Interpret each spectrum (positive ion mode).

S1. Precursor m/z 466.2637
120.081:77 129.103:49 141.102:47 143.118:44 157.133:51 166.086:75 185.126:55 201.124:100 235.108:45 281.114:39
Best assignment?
By mass alone: 157.133 C8H17N2O+, 143.118 C7H15N2O+, 141.102 C7H13N2O+, 120.081 C8H10N+. Formula: undetermined. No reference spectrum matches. Eluted at 224 s.

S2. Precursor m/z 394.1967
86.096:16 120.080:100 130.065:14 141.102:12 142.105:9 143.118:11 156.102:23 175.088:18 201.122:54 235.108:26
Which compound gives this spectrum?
[M+H]+ of C19H27N3O6; a weak lead is Leu-Phe-Asp, CC(C)CC(N)C(=O)NC(Cc1ccccc1)C(=O)NC(CC(=O)O)C(=O)O or something close to it. Eluted at 224 s.
Peak assignments: 86.096 = C5H12N+; 120.080 = C8H10N+; 130.065 = C9H8N+; 141.102 = C7H13N2O+; 143.118 = C7H15N2O+; 156.102 = C8H14NO2+; 235.108 = C12H15N2O3+ loss of C7H13NO3

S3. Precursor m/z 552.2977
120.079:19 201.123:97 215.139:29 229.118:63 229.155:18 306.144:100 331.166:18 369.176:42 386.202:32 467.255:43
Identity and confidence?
Formula: undetermined. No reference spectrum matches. Eluted at 224 s.

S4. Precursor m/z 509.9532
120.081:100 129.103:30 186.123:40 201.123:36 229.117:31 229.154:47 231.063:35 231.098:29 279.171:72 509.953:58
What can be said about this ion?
By mass alone: 120.081 C8H10N+. Formula: undetermined. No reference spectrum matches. Eluted at 225 s.

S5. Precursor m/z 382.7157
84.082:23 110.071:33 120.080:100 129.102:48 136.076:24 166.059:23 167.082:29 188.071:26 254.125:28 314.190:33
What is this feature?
By mass alone: 136.076 C8H10NO+, 129.102 C6H13N2O+, 110.071 C5H8N3+. Formula: undetermined. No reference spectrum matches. Eluted at 226 s.

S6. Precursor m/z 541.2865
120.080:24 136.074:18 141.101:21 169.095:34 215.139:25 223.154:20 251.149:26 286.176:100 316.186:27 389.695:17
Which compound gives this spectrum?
Formula: undetermined. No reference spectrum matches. Eluted at 226 s.

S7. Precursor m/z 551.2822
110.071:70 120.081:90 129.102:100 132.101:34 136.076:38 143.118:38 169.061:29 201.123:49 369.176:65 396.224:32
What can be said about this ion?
Likely formula C25H38N6O8 ([M+H]+, ion C25H39N6O8+). This scan alone may not settle the call. Eluted at 227 s.
Peak assignments: 110.071 = C5H8N3+; 120.081 = C8H10N+; 129.102 = C6H13N2O+; 132.101 = C6H14NO2+; 136.076 = C8H10NO+; 143.118 = C7H15N2O+; 169.061 = C7H9N2O3+; 201.123 = C9H17N2O3+; 369.176 = C16H25N4O6+ loss of C9H14N2O2

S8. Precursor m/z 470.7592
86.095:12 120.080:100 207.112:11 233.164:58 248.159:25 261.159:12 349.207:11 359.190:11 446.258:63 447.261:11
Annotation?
By mass alone: 120.080 C8H10N+. Formula: undetermined. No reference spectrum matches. Eluted at 228 s.

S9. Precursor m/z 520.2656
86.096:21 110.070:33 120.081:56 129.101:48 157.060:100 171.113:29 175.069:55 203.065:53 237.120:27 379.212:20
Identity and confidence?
By mass alone: 171.113 C8H15N2O2+, 157.060 C6H9N2O3+, 120.081 C8H10N+, 86.096 C5H12N+. Formula: undetermined. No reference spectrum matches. Eluted at 228 s.

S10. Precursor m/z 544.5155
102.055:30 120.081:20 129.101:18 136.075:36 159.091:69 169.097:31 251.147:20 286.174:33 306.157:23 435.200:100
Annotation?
By mass alone: 169.097 C8H13N2O2+, 159.091 C10H11N2+, 136.075 C8H10NO+, 102.055 C4H8NO2+. Formula: undetermined. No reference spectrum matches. Eluted at 228 s.

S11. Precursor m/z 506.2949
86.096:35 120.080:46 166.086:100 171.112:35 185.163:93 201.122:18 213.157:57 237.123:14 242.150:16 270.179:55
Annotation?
Likely formula C25H39N5O6 ([M+H]+, ion C25H40N5O6+). Eluted at 228 s.
Peak assignments: 86.096 = C5H12N+; 120.080 = C8H10N+; 166.086 = C9H12NO2+; 171.112 = C8H15N2O2+; 201.122 = C9H17N2O3+; 237.123 = C12H17N2O3+

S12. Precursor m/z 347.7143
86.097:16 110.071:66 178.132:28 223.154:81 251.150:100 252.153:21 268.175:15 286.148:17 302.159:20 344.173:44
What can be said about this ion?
By mass alone: 110.071 C5H8N3+, 86.097 C5H12N+. Formula: undetermined. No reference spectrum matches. Eluted at 229 s.

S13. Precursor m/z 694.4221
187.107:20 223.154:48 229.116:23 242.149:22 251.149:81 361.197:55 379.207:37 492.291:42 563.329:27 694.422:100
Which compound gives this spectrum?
Likely formula C32H55N9O8 ([M+H]+, ion C32H56N9O8+). Eluted at 229 s.
Peak assignments: 187.107 = C8H15N2O3+; 223.154 = C11H19N4O+; 242.149 = C11H20N3O3+; 251.149 = C11H23O6+; 492.291 = C23H38N7O5+; 694.422 = precursor

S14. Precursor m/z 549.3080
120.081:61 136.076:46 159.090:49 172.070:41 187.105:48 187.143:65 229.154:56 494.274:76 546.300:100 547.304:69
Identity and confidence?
By mass alone: 136.076 C8H10NO+, 120.081 C8H10N+. Formula: undetermined. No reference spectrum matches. Eluted at 230 s.

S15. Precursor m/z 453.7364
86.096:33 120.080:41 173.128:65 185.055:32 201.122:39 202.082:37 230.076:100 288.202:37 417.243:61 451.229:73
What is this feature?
By mass alone: 120.080 C8H10N+, 86.096 C5H12N+. Formula: undetermined. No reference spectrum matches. Eluted at 230 s.

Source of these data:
Sample origin: Homo sapiens
MS platform: maXis
Study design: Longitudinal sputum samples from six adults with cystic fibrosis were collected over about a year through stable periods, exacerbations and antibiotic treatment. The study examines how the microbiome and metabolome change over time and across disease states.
Material: sputum
Extract: ethyl acetate and methanol
Clinical group: cystic fibrosis
Method: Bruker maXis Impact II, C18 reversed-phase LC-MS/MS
Study: Longitudinal CF Sputum Samples
